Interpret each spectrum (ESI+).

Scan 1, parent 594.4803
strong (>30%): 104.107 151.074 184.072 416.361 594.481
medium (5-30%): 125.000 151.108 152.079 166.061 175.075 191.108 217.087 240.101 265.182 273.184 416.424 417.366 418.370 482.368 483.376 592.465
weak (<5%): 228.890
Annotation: Tentatively the lipid LPC O-24:0 (C32H68NO6P, [M+H]+). A better scan would help confirm this. tR 606 s.

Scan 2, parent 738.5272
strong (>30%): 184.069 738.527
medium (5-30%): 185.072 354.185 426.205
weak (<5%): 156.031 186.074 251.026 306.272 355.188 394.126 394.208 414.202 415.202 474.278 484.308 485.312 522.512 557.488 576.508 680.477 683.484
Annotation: Tentative composition C40H77KNO8+. This ion alone may not settle the call. tR 669 s.

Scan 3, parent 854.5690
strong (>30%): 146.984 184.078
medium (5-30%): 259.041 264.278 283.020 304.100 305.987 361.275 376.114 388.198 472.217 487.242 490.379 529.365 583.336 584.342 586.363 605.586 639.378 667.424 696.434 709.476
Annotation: Tentative composition C50H81NO8P+. Likely class: Glycerophospholipids. tR 680 s.

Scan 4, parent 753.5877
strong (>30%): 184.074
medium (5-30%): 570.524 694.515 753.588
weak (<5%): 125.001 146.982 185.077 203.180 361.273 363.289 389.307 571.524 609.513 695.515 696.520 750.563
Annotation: Tentative composition C41H83N2NaO6P+. Likely class: Sphingolipids. tR 716 s.

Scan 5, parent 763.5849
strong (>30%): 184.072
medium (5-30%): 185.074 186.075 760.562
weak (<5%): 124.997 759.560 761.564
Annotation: Tentative composition C41H82N2O8P+. tR 735 s.

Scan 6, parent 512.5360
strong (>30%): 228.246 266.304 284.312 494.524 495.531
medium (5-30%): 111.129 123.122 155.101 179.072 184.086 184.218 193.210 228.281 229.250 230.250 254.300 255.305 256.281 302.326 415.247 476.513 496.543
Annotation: Tentative composition C33H70NO2+. A better scan would help confirm this. Some main peaks are unassigned, so the spectrum may be mixed. tR 749 s.

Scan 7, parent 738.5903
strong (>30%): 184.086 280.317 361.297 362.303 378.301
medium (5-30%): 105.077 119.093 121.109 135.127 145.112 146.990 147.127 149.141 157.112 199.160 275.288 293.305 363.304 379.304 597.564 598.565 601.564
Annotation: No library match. No confident formula. By mass alone: 149.141 C5H17N4O+. tR 757 s.

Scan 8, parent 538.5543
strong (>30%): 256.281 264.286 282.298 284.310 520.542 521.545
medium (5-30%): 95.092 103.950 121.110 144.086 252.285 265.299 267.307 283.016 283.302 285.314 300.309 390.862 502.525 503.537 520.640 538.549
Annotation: Tentative composition C35H72NO2+. Some main peaks are unassigned, so the spectrum may be mixed. tR 758 s.

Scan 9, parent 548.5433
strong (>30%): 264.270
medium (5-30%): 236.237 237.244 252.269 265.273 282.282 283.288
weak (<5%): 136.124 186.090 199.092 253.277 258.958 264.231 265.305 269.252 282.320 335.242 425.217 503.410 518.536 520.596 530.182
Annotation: Tentative composition C36H70NO2+. A better scan would help confirm this. tR 797 s.

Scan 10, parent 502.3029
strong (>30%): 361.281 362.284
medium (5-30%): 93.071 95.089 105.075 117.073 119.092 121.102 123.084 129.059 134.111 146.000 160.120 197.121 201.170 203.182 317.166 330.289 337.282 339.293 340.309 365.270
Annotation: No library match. No confident formula. By mass alone: 121.102 C9H13+. tR 972 s.

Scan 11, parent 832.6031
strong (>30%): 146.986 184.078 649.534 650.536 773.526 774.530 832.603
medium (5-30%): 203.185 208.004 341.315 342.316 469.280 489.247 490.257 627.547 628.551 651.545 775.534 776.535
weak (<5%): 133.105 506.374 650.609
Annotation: Tentative composition C52H82NO7+. This spectrum alone may not be enough to confirm it. tR 977 s.

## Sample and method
Species: Homo sapiens
Mass spectrometer: maXis
Method: organic extract, maXis
Material: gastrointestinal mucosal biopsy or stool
Project: Human dataset
Tags: Human, Gastrointestinal tract
